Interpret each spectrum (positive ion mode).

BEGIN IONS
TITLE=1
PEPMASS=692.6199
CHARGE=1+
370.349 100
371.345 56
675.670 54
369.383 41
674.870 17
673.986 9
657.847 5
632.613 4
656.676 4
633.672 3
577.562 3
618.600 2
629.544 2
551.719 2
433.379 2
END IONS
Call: Ion formula probably C47H80NO2+. What was isolated is the M+2 isotope of that ion. RT = 4274 s

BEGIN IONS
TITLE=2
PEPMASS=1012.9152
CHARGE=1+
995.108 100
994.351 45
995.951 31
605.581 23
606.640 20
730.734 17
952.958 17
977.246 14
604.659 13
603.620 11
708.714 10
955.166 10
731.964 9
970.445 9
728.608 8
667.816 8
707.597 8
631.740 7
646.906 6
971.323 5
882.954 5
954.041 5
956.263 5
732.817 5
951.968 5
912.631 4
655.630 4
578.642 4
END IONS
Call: Ion formula probably C65H122NO6+. This scan alone may not settle the call. RT = 4295 s

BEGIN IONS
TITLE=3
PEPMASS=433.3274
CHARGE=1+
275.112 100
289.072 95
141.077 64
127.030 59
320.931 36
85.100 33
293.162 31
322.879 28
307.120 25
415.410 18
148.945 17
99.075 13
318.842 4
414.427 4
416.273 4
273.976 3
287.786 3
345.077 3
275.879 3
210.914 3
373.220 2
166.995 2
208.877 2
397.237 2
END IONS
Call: Fragments with one fitting formula: 141.077 C5H9N4O+, 85.100 C6H13+. Formula: undetermined. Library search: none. RT = 4300 s

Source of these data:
Organism or sample type: Mus musculus
Mass spectrometer: LTQ Orbitrap Velos Pro
Sample metadata: time: 7 days; method: lipidomics LC-MS/MS positive mode, LTQ Orbitrap Velos Pro; material: lung
Dataset: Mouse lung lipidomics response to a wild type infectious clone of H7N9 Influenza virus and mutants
